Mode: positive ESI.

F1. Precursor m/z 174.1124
151.1230:3 138.1151:5 132.1018:18[C6H14NO2+ (loss of C2H2O)] 128.1069:50[C7H14NO+ (loss of CH2O2)] 87.0997:2 86.0964:100[C5H12N+ (loss of C3H4O3)] 69.0702:4
Result: Tentatively N-acetyl-l-leucine, CC(=O)NC(CC(C)C)C(=O)O or a related isomer (C8H15NO3, [M+H]+). Class: Carboxylic acids and derivatives. RT 127 s.
Chance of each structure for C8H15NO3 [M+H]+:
N-acetyl-l-leucine, CC(=O)NC(CC(C)C)C(=O)O (0.63)
N-Acetyl-allo-isoleucine, CCC(C)C(NC(C)=O)C(=O)O (0.06)
N-acetyl-d-norleucine, CCCCC(NC(C)=O)C(=O)O (0.06)
not listed (0.25)

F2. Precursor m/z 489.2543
447.3454:2 328.2053:2 327.2012:27[C14H31O8+ (loss of C6H10O5)] 283.1747:3 239.1490:3 177.1122:14[C8H17O4+] 133.0859:65 107.0703:2 89.0597:100[C4H9O2+] 87.0441:3 70.0655:2
Result: Likely formula C20H40O13 ([M+H]+, ion C20H41O13+). RT 126 s.
Chance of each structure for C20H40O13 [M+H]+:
OCCOCCOCCOCCOCCOCCOCCOC1OC(CO)C(O)C(O)C1O (in silico) (0.19)
not listed (0.81)

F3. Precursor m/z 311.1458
311.1459:100[precursor] 288.9273:4 252.1287:3 251.1254:43[C12H20NaO4+ (loss of C2H4O2)] 229.1435:13[C12H21O4+ (loss of C2H3NaO2)] 225.1790:3 224.1758:10 211.1330:14[C12H19O3+ (loss of C2H5NaO3)] 183.1129:8 177.0887:18[C9H14NaO2+ (loss of C5H10O4)] 156.1100:5 155.1067:94[C9H15O2+ (loss of C5H9NaO4)] 137.0963:11[C9H13O+ (loss of C5H11NaO5)] 128.1070:4 125.0962:18[C8H13O+ (loss of C6H11NaO5)] 119.0857:5[C9H11+ (loss of C5H13NaO6)] 109.1013:3 97.0761:8 97.0261:20[C3H6NaO2+] 95.0855:12[C7H11+] 93.0699:5[C7H9+] 87.0442:3 86.0965:7 79.0544:5[C6H7+] 75.0443:9[C3H7O2+] 71.0494:5[C4H7O+] 70.0654:4 57.0340:3
Result: Best ion formula, uncertain: C14H24NaO6+. This spectrum alone may not be enough to confirm it. RT 118 s.

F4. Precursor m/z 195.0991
195.0992:36[precursor] 191.9416:6 178.0866:2 177.1017:9 175.1190:2 172.9534:2 151.0964:3 149.1073:7 149.0122:6 138.0662:17 137.0577:2 135.0440:8 133.0859:23 126.0439:3 111.0916:5 107.0702:6[C4H11O3+ (loss of C5H5Na)] 90.0630:2 89.0597:100[C4H9O2+ (loss of C5H7NaO)] 86.0965:8 84.9597:3 84.0809:3 72.0811:3 58.0657:3 56.9653:4
Result: Best ion formula, uncertain: C9H16NaO3+. This ion alone may not settle the call. RT 123 s.

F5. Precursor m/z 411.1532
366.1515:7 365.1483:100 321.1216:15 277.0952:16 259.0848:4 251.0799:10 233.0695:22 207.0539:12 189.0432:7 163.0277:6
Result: Neutral losses: CH2O2 to 365.1483. Ranked ion formulas (unconfirmed): C14H27N4O8S+ 0.10. RT 133 s.

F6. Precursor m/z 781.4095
553.2977:5 367.1977:10 355.1975:17 278.1493:6[C14H20N3O3+] 258.1444:3 229.1181:6[C10H17N2O4+] 209.0925:4 201.1233:6[C9H17N2O3+] 199.1077:20[C9H15N2O3+] 188.1110:3 187.1077:100[C8H15N2O3+] 181.0971:11[C9H13N2O2+] 171.1128:15[C8H15N2O2+] 169.0972:13[C8H13N2O2+] 141.1022:10[C7H13N2O+] 138.0550:3 74.0603:2 72.0810:7[C4H10N+] 70.0654:52[C4H8N+]
Result: Best ion formula, uncertain: C35H57N8O12+. RT 125 s.

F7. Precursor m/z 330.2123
269.1592:2 263.1486:6[C12H23O6+ (loss of CH9NO2)] 251.1488:3 239.1489:9[C10H23O6+ (loss of C3H9NO2)] 187.1441:3 177.1122:4[C8H17O4+ (loss of C5H15NO4)] 175.0966:27[C8H15O4+ (loss of C5H17NO4)] 157.0861:3 133.0859:11 131.0703:14[C6H11O3+ (loss of C7H21NO5)] 116.0705:3 103.0754:2 89.0597:25[C4H9O2+] 88.0474:2 87.0441:100[C4H7O2+] 73.0287:2 59.0496:3
Result: Best ion formula, uncertain: C13H32NO8+. This ion alone may not settle the call. RT 119 s.

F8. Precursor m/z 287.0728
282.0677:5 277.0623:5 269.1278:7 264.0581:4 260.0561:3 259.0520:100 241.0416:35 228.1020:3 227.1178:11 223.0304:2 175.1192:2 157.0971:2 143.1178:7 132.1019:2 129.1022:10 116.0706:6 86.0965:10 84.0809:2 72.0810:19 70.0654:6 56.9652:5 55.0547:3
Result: Reads as metal adduct ion. RT 128 s.

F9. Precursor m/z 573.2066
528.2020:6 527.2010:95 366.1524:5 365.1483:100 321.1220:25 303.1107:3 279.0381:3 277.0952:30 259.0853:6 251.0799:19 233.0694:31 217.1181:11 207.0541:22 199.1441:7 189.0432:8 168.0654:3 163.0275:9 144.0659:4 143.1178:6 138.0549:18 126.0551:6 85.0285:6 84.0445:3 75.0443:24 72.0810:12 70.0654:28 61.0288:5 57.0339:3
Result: Neutral losses: CH2O2 to 527.2010. By mass alone: 143.1178 C7H15N2O+, 138.0549 C7H8NO2+, 126.0551 C6H8NO2+, 85.0285 C4H5O2+, 75.0443 C3H7O2+, 72.0810 C4H10N+, 70.0654 C4H8N+, 61.0288 C2H5O2+. Commonly read as 70.0654 (proline immonium), though other structures fit. RT 127 s.

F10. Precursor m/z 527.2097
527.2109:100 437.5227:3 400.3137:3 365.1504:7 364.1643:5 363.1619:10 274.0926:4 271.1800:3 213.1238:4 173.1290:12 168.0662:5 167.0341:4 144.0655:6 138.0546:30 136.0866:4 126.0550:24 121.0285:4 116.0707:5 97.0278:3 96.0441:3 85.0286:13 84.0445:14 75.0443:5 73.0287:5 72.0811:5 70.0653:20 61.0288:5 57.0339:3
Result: By mass alone: 168.0662 C8H10NO3+, 144.0655 C6H10NO3+, 136.0866 C7H10N3+, 126.0550 C6H8NO2+, 116.0707 C5H10NO2+, 85.0286 C4H5O2+, 84.0445 C4H6NO+, 75.0443 C3H7O2+, 73.0287 C3H5O2+, 72.0811 C4H10N+, 70.0653 C4H8N+, 61.0288 C2H5O2+, 57.0339 C3H5O+. Commonly read as 84.0445 (glutamate or glutamine fragment), 70.0653 (proline immonium), though other structures fit. RT 122 s.

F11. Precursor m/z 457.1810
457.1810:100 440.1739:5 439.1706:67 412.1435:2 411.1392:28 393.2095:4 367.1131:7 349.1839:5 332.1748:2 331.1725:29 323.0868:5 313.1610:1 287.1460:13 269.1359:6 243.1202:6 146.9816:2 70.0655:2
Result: Neutral losses: H2O to 439.1706, C2H6O to 411.1392. RT 120 s.

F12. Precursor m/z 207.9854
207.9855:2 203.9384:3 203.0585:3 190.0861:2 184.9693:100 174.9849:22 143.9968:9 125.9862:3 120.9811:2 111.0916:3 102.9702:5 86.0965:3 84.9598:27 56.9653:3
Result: Reads as inorganic or metal-containing ion. RT 121 s.

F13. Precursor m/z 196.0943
196.0934:60[precursor] 176.9376:5 175.9549:5 172.9527:6 169.0968:10 153.1390:6 150.0908:4 150.0543:4 149.0113:4 139.0737:6[C6H12NaO2+ (loss of C2H3NO)] 139.0516:20 138.0661:15 136.1122:18 133.0860:20 126.0437:13 124.0763:7[C7H10NO+ (loss of CH5NaO2)] 120.0807:13[C8H10N+ (loss of H5NaO3)] 113.9633:4 111.0916:24 107.0702:7[C4H11O3+ (loss of C4H4NNa)] 90.0629:9 89.0597:100[C4H9O2+ (loss of C4H6NNaO)] 86.0965:35[C5H12N+ (loss of C3H3NaO3)] 84.9598:16 84.0809:11[C5H10N+ (loss of C3H5NaO3)] 72.0808:4[C4H10N+ (loss of C4H5NaO3)] 70.0655:6[C4H8N+ (loss of C4H7NaO3)] 56.9652:9
Result: Tentatively N-acetyl-l-leucine, CC(=O)NC(CC(C)C)C(=O)O or a related isomer (C8H15NO3, [M+Na]+). This ion alone may not settle the call. RT 126 s.

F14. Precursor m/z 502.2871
387.2239:28[C17H31N4O6+ (loss of C5H9NO2)] 369.2130:7[C17H29N4O5+ (loss of C5H11NO3)] 298.1758:9[C14H24N3O4+] 286.1755:31[C13H24N3O4+] 241.1548:7[C12H21N2O3+] 227.1021:6[C10H15N2O4+] 217.1186:61[C9H17N2O4+] 201.1233:45[C9H17N2O3+] 199.1077:7[C9H15N2O3+] 187.1076:90[C8H15N2O3+] 183.1134:5[C9H15N2O2+] 173.1284:19[C8H17N2O2+] 159.1129:100[C7H15N2O2+] 138.0550:11[C7H8NO2+] 130.0502:4[C5H8NO3+] 128.1074:5[C7H14NO+] 126.0548:4[C6H8NO2+] 116.0706:93[C5H10NO2+] 114.0914:5[C6H12NO+] 87.0554:5[C3H7N2O+] 85.0284:6[C4H5O2+] 75.0443:17[C3H7O2+] 74.0602:10[C3H8NO+] 72.0810:76[C4H10N+] 70.0655:19[C4H8N+] 60.0448:5[C2H6NO+] 57.0341:4[C3H5O+] 55.0547:5[C4H7+]
Result: Tentatively CC(C)C(NC(=O)C(N)CO)C(=O)NC(C(=O)NC(C(=O)N1CCCC1C(=O)O)C(C)O)C(C)C or a related isomer (C22H39N5O8, [M+H]+). RT 124 s.
Chance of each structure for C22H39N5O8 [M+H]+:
CC(C)C(NC(=O)C(N)CO)C(=O)NC(C(=O)NC(C(=O)N1CCCC1C(=O)O)C(C)O)C(C)C (0.16)
not listed (0.84)

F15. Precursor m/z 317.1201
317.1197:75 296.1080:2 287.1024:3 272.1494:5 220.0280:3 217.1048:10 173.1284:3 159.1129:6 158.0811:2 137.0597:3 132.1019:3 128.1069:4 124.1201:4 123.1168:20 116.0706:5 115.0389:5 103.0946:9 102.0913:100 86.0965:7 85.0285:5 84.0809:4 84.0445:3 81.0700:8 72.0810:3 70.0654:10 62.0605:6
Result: By mass alone: 159.1129 C7H15N2O2+, 123.1168 C9H15+, 116.0706 C5H10NO2+, 102.0913 C5H12NO+, 86.0965 C5H12N+, 81.0700 C6H9+, 70.0654 C4H8N+, 62.0605 C2H8NO+. Ranked ion formulas (unconfirmed): C10H17N6O6+ 0.16. RT 123 s.

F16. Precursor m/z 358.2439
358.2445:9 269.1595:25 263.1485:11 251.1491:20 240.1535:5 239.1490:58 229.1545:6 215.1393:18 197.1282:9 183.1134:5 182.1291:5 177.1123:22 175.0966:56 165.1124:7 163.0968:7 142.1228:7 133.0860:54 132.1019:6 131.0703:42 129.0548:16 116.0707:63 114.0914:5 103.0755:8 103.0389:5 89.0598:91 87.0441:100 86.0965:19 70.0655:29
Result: By mass alone: 142.1228 C8H16NO+, 132.1019 C6H14NO2+, 131.0703 C6H11O3+, 129.0548 C6H9O3+, 116.0707 C5H10NO2+, 114.0914 C6H12NO+, 103.0755 C5H11O2+, 103.0389 C4H7O3+, 89.0598 C4H9O2+, 87.0441 C4H7O2+, 86.0965 C5H12N+, 70.0655 C4H8N+. Commonly read as 89.0598 (polyethylene glycol unit), 86.0965 (leucine or isoleucine immonium), 70.0655 (proline immonium), though other structures fit. RT 118 s.

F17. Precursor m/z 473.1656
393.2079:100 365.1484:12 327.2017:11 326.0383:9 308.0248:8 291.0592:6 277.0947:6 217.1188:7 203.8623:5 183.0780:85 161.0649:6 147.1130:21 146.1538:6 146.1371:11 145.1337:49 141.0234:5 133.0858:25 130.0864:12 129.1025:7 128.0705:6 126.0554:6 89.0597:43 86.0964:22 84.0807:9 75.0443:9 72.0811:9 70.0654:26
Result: Neutral losses: SO3 to 393.2079. By mass alone: 147.1130 C6H15N2O2+, 146.1538 C8H20NO+, 145.1337 C7H17N2O+, 130.0864 C6H12NO2+, 129.1025 C6H13N2O+, 128.0705 C6H10NO2+, 126.0554 C6H8NO2+, 89.0597 C4H9O2+, 86.0964 C5H12N+, 84.0807 C5H10N+, 75.0443 C3H7O2+, 72.0811 C4H10N+, 70.0654 C4H8N+. Commonly read as 89.0597 (polyethylene glycol unit), 86.0964 (leucine or isoleucine immonium), 70.0654 (proline immonium), though other structures fit. RT 132 s.

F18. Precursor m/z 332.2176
290.0879:3 259.0525:4 232.1418:4 215.1401:2 201.1233:27[C9H17N2O3+ (loss of C6H13NO2)] 188.0707:2 187.1440:10[C9H19N2O2+ (loss of C6H11NO3)] 174.1320:4 173.1285:100[C8H17N2O2+ (loss of C7H13NO3)] 154.0865:3 149.0599:5[C9H9O2+ (loss of C6H21N3O3)] 129.1022:7[C6H13N2O+] 128.1069:6[C7H14NO+] 120.0808:2 101.0709:13[C4H9N2O+] 86.0965:6[C5H12N+] 84.0445:3 74.0602:7[C3H8NO+] 72.0810:15[C4H10N+] 70.0654:9[C4H8N+]
Result: Likely formula C15H29N3O5 ([M+H]+, ion C15H30N3O5+). RT 127 s.
Chance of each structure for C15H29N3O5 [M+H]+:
Thr-Val-Leu, CC(C)CC(NC(=O)C(NC(=O)C(N)C(C)O)C(C)C)C(=O)O (0.20)
Thr-Val-Ile, CCC(C)C(NC(=O)C(NC(=O)C(N)C(C)O)C(C)C)C(=O)O (0.14)
not listed (0.66)

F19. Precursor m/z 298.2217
298.2212:11[precursor] 254.1666:3 253.1644:50[C11H25O6+ (loss of C2H7N)] 239.1126:8 236.1755:3 234.9517:2 212.1474:4 196.1267:4 195.1227:100[C8H19O5+ (loss of C5H13NO)] 193.1084:4 177.1122:10 156.1384:46[C9H18NO+ (loss of C4H14O5)] 151.0964:4 147.1015:13[C7H15O3+ (loss of C6H17NO3)] 133.0859:39 120.0807:2 116.0703:4 110.0712:2 107.0704:5[C4H11O3+ (loss of C9H21NO3)] 103.0753:32[C5H11O2+ (loss of C8H21NO4)] 89.0597:63[C4H9O2+] 87.0441:16[C4H7O2+] 86.0964:5 84.0808:2 70.0654:9 59.0496:18[C3H7O+]
Result: Best ion formula, uncertain: C13H32NO6+. RT 124 s.

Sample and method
Organism: Homo sapiens
Acquired on: Q Exactive
Study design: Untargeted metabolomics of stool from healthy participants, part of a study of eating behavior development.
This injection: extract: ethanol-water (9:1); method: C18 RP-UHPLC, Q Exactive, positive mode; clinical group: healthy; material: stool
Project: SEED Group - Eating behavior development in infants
Tags: Metabolomics
MassIVE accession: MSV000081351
